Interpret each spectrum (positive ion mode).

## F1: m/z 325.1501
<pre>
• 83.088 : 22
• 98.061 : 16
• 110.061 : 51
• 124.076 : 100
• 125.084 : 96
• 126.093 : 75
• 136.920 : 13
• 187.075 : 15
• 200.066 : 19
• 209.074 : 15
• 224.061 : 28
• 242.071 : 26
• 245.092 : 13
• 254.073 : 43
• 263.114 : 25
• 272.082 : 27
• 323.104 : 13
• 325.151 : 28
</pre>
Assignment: Low-mass fragments fit 126.093 C7H12NO+. Retention time: 4.1 min.

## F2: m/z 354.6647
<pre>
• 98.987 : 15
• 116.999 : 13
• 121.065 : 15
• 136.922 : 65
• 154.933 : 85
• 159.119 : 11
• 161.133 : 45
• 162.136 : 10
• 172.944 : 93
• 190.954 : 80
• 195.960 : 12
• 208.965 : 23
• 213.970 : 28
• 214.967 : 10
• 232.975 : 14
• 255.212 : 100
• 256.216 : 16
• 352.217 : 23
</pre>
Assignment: Unassigned. Retention time: 4.2 min.

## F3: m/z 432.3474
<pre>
• 84.082 : 2
• 112.077 : 14 [C6H10NO+]
• 161.133 : 8 [C12H17+]
• 162.133 : 2
• 180.102 : 3
• 255.211 : 6 [C19H27+ loss of C8H19NO3]
• 273.222 : 12 [C19H29O+ loss of C8H17NO2]
• 274.225 : 3
• 414.338 : 100 [C27H44NO2+ loss of H2O]
• 415.341 : 33
• 416.343 : 5
• 432.347 : 10 [C27H46NO3+ precursor]
</pre>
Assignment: [M+H]+ of C27H45NO3; a weak lead is CC1CNC2C(C)C3C(CC4C5CCC6CC(O)CCC6(C)C5CCC43C)OC2(O)C1 or something close to it. Class: Steroids and steroid derivatives. Retention time: 4.5 min.
Ranked candidates for C27H45NO3 [M+H]+: 0.35 CC1CNC2C(C)C3C(CC4C5CCC6CC(O)CCC6(C)C5CCC43C)OC2(O)C1; 0.06 CC1CNC2(CC1O)OC1CC3C4CCC5CC(O)CCC5(C)C4CCC3(C)C1C2C; 0.03 Peimine, CC1CCC2N(C1)CC1C3CC4C(CC(O)C5CC(O)CCC54C)C3CCC1C2(C)O; 0.56 something else

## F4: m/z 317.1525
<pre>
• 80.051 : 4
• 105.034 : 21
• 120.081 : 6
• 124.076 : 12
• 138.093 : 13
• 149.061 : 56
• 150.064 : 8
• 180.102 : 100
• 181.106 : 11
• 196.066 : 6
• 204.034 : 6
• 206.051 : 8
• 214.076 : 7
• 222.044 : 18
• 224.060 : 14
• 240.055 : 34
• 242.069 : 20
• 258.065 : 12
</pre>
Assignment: Low-mass fragments fit 138.093 C8H12NO+, 120.081 C8H10N+. Retention time: 5.3 min.

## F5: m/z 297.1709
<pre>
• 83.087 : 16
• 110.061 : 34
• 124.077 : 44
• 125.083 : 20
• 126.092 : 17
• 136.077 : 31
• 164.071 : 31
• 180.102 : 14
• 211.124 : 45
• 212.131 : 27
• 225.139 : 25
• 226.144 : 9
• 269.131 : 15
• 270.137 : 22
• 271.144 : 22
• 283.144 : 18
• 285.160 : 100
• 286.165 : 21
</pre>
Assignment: Low-mass fragments fit 110.061 C6H8NO+. Retention time: 4.1 min.

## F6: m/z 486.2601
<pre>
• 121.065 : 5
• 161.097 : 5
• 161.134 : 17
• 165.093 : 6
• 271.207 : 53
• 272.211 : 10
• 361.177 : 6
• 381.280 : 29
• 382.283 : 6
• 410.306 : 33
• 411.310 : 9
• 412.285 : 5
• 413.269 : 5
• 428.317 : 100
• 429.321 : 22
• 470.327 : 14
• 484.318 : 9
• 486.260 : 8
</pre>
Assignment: Tentative composition C26H36N3O6+. This scan alone may not settle the call. Much of the strong signal is not assigned to this ion. Retention time: 4.8 min.

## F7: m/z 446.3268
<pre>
• 128.072 : 20 [C6H10NO2+]
• 156.103 : 26 [C8H14NO2+]
• 159.119 : 5 [C12H15+]
• 161.133 : 26 [C12H17+]
• 162.136 : 4
• 180.103 : 8 [C10H14NO2+]
• 255.212 : 17 [C19H27+ loss of C8H17NO4]
• 256.212 : 5
• 271.208 : 17 [C19H27O+ loss of C8H17NO3]
• 272.208 : 4
• 273.222 : 49 [C19H29O+ loss of C8H15NO3]
• 274.225 : 12
• 426.302 : 4
• 428.316 : 100 [C27H42NO3+ loss of H2O]
• 429.319 : 27
• 430.332 : 100
• 431.334 : 24
• 446.326 : 6 [C27H44NO4+ precursor]
</pre>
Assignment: The ion is C27H44NO4+. Class: Steroids and steroid derivatives. Retention time: 4.3 min.

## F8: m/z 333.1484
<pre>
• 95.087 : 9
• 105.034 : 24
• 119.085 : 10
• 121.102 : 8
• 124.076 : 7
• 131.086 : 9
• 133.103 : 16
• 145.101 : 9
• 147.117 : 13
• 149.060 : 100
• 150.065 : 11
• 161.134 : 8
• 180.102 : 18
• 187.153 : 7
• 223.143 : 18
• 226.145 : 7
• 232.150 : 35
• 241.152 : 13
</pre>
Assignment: Candidate ion formulas, none certain: C14H25N2O5S+ 0.19. Low-mass fragments fit 161.134 C12H17+, 147.117 C11H15+, 131.086 C10H11+, 121.102 C9H13+, 95.087 C7H11+. Retention time: 4.5 min.

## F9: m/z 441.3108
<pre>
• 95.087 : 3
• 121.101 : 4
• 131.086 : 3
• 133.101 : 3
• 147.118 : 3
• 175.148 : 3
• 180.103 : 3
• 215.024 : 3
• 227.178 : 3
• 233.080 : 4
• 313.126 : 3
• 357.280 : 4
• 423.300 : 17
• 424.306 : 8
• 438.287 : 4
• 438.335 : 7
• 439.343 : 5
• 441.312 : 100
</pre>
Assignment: Losses from the precursor: H2O to 423.300. Low-mass fragments fit 147.118 C11H15+, 133.101 C10H13+, 131.086 C10H11+. Retention time: 5.5 min.

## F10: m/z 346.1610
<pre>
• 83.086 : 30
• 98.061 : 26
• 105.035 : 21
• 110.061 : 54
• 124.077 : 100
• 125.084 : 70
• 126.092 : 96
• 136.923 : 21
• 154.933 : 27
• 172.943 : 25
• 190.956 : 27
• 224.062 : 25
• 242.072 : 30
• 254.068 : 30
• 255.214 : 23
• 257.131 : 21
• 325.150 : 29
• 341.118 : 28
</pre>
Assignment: Low-mass fragments fit 124.077 C7H10NO+, 83.086 C6H11+. Retention time: 4.1 min.

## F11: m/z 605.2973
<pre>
• 148.076 : 41 [C9H10NO+]
• 150.092 : 10 [C9H12NO+]
• 166.087 : 100 [C9H12NO2+]
• 168.103 : 31 [C9H14NO2+]
• 180.103 : 28 [C10H14NO2+]
• 273.161 : 25 [C16H21N2O2+]
• 275.176 : 9 [C16H23N2O2+]
• 291.171 : 35 [C16H23N2O3+]
• 293.186 : 22 [C16H25N2O3+]
• 299.140 : 33 [C17H19N2O3+]
• 303.171 : 14 [C17H23N2O3+]
• 452.220 : 22 [C25H30N3O5+ loss of C8H11NO2]
• 462.202 : 18 [C26H28N3O5+ loss of C7H13NO2]
• 480.213 : 64 [C26H30N3O6+ loss of C7H11NO]
• 481.219 : 27
• 482.223 : 14
• 587.288 : 31 [C33H39N4O6+ loss of H2O]
• 588.291 : 12
</pre>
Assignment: Likely formula C33H40N4O7 ([M+H]+, ion C33H41N4O7+). Retention time: 4.7 min.

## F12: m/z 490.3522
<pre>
• 135.082 : 4
• 147.082 : 6 [C10H11O+]
• 147.118 : 4 [C11H15+]
• 161.133 : 19 [C12H17+]
• 165.092 : 9 [C10H13O2+]
• 180.102 : 5 [C10H14NO2+]
• 255.212 : 18 [C19H27+]
• 271.207 : 7 [C19H27O+]
• 273.222 : 100 [C19H29O+]
• 274.225 : 20
• 395.296 : 5 [C27H39O2+ loss of C2H9NO3]
• 401.305 : 31 [C26H41O3+ loss of C3H7NO2]
• 402.310 : 11
• 412.322 : 18 [C27H42NO2+ loss of C2H6O3]
• 413.310 : 11 [C27H41O3+ loss of C2H7NO2]
• 414.311 : 4
• 430.332 : 15 [C27H44NO3+ loss of C2H4O2]
• 431.334 : 4
</pre>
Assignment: Likely formula C29H47NO5 ([M+H]+, ion C29H48NO5+). Retention time: 4.3 min.

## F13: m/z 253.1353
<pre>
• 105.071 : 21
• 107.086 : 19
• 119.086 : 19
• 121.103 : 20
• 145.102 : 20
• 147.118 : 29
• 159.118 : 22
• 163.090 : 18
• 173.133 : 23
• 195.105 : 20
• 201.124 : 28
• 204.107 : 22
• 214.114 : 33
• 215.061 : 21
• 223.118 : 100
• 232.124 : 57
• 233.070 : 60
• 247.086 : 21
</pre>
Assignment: Low-mass fragments fit 159.118 C12H15+, 147.118 C11H15+, 145.102 C11H13+, 121.103 C9H13+, 119.086 C9H11+, 107.086 C8H11+, 105.071 C8H9+. Retention time: 5.7 min.

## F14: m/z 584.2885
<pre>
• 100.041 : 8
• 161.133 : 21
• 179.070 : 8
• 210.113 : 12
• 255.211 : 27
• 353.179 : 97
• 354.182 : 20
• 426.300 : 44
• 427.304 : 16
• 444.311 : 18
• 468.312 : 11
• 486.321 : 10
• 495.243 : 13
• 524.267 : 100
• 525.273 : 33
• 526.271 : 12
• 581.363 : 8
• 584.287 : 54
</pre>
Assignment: Candidate ion formulas, none certain: C32H42NO9+ 0.69. The first would be C32H41NO9 as [M+H]+. Under C32H42NO9+: fragments: 524.267 C30H38NO7+, 495.243 C29H35O7+, 468.312 C29H42NO4+, 353.179 C22H25O4+, 255.211 C19H27+, 210.113 C11H16NO3+, 179.070 C10H11O3+, 161.133 C12H17+, 100.041 C4H6NO2+. Losses from the precursor: C2H4O2 to 524.267. Retention time: 4.2 min.

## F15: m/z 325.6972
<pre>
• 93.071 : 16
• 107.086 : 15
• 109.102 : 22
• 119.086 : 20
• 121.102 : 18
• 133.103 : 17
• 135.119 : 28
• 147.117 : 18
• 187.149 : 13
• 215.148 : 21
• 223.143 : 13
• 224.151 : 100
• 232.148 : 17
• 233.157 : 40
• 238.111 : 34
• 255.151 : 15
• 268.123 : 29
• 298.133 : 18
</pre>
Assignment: Low-mass fragments fit 121.102 C9H13+, 119.086 C9H11+, 109.102 C8H13+, 107.086 C8H11+, 93.071 C7H9+. Retention time: 5.0 min.

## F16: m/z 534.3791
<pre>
• 165.092 : 5 [C10H13O2+]
• 178.124 : 4 [C11H16NO+]
• 255.210 : 6
• 281.225 : 7
• 299.238 : 23 [C21H31O+]
• 300.241 : 5
• 317.248 : 17 [C21H33O2+]
• 318.252 : 4
• 427.321 : 23 [C28H43O3+ loss of C3H9NO3]
• 428.324 : 7
• 456.349 : 26 [C29H46NO3+ loss of C2H6O3]
• 457.350 : 9
• 474.358 : 100 [C29H48NO4+ loss of C2H4O2]
• 475.362 : 33
• 476.365 : 6
• 516.368 : 17 [C31H50NO5+ loss of H2O]
• 517.371 : 5
• 534.379 : 60 [C31H52NO6+ precursor]
</pre>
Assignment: Likely formula C31H51NO6 ([M+H]+, ion C31H52NO6+). Retention time: 4.6 min.

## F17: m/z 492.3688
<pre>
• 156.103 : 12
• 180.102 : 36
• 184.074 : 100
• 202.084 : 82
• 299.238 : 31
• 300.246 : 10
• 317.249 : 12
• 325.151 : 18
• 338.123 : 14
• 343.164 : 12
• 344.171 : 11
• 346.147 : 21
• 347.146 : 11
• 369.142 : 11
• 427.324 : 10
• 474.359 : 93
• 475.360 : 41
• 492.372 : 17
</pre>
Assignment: Losses from the precursor: H2O to 474.359. Retention time: 4.0 min.

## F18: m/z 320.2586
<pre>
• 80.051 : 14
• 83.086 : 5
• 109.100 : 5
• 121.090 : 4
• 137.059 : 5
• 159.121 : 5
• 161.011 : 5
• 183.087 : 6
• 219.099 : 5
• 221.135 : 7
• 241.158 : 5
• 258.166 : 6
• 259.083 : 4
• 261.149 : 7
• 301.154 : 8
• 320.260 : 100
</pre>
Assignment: Tentative composition C20H34NO2+. Retention time: 5.0 min.

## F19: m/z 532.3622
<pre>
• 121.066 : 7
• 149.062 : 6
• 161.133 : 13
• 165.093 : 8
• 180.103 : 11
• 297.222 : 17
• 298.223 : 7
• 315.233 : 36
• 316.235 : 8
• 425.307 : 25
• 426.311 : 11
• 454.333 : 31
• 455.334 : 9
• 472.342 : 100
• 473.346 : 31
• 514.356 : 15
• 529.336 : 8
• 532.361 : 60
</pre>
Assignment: Losses from the precursor: C2H4O2 to 472.342. Low-mass fragments fit 165.093 C10H13O2+, 121.066 C8H9O+. Retention time: 4.9 min.

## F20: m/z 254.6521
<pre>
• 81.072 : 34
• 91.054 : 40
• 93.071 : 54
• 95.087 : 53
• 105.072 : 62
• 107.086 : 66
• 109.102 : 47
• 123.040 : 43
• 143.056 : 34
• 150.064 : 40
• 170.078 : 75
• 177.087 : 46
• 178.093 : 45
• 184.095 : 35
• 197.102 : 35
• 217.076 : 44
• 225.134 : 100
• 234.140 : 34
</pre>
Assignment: Not annotated. Retention time: 5.9 min.

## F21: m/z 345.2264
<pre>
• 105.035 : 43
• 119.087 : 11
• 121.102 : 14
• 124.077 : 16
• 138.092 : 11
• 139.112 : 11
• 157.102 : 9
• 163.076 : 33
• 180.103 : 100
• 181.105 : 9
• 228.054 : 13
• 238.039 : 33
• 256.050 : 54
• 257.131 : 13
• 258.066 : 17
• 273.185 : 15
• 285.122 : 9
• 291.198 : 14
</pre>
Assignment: Tentative composition C18H33O6+. This spectrum alone may not be enough to confirm it. Much of the strong signal is not assigned to this ion. Retention time: 4.4 min.

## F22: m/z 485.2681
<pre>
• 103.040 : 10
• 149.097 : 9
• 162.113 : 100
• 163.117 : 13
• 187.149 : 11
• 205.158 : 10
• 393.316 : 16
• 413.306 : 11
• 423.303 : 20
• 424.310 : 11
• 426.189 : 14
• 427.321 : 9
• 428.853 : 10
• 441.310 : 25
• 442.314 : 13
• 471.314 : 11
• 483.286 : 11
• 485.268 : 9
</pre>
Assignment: Low-mass fragments fit 103.040 C4H7O3+. Retention time: 5.5 min.

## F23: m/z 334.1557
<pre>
• 81.071 : 6 [C6H9+]
• 105.034 : 37 [C7H5O+]
• 109.102 : 7 [C8H13+]
• 121.105 : 7
• 123.116 : 6
• 124.077 : 10 [C7H10NO+]
• 125.086 : 6
• 126.092 : 11 [C7H12NO+]
• 133.103 : 10 [C10H13+]
• 134.095 : 11
• 149.061 : 100 [C9H9O2+ loss of C11H11N3]
• 150.061 : 7
• 180.104 : 6 [C10H14NO2+ loss of C10H6N2]
• 191.109 : 5 [C12H15O2+ loss of C8H5N3]
• 215.022 : 5
• 231.137 : 5
• 294.920 : 15
• 312.931 : 6
</pre>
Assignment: Tentative composition C20H20N3O2+. Retention time: 4.6 min.

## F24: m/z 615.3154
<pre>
• 190.084 : 15
• 202.085 : 31 [C10H13NNaO2+]
• 315.168 : 17
• 325.152 : 20
• 343.167 : 15
• 344.173 : 21
• 365.148 : 57
• 366.155 : 40
• 367.162 : 21
• 470.266 : 18
• 490.231 : 42 [C26H33N3NaO5+ loss of C7H11NO]
• 491.238 : 36 [C32H31N2O3+ loss of CH13N2NaO3]
• 492.247 : 57 [C26H35N3NaO5+ loss of C7H9NO]
• 493.250 : 14
• 506.197 : 19
• 595.350 : 20
• 613.299 : 33
• 615.317 : 100 [C33H44N4NaO6+ precursor]
</pre>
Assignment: Tentatively Urobilinogen, CCC1=C(C)C(Cc2[nH]c(Cc3[nH]c(CC4NC(=O)C(C)=C4CC)c(C)c3CCC(=O)O)c(CCC(=O)O)c2C)NC1=O (C33H44N4O6, [M+Na]+). Class: Tetrapyrroles and derivatives. Retention time: 4.1 min.
Ranked candidates for C33H44N4O6 [M+Na]+: 0.59 Urobilinogen, CCC1=C(C)C(Cc2[nH]c(Cc3[nH]c(CC4NC(=O)C(C)=C4CC)c(C)c3CCC(=O)O)c(CCC(=O)O)c2C)NC1=O; 0.05 CCC1=C(C)C(Cc2[nH]c(Cc3[nH]c(CC4NC(=O)C(CC)=C4C)c(C)c3CCC(=O)O)c(CCC(=O)O)c2C)NC1=O; 0.36 something else

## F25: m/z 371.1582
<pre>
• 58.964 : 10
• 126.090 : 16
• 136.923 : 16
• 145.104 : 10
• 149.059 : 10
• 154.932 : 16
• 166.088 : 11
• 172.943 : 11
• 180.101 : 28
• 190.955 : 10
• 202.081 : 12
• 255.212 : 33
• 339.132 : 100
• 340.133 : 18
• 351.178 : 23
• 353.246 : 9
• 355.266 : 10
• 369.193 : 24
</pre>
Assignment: Losses from the precursor: CH4O to 339.132. Retention time: 4.4 min.

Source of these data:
Source: Homo sapiens
Instrument: impact
Method: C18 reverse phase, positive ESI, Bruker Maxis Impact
Extract: methanol-water (1:1)
Material: feces
Clinical group: type 1 diabetes
Data set: SEED Grants - - Fecal
Keywords: GNPS, SEED Grants, Metabolomics, Fecal
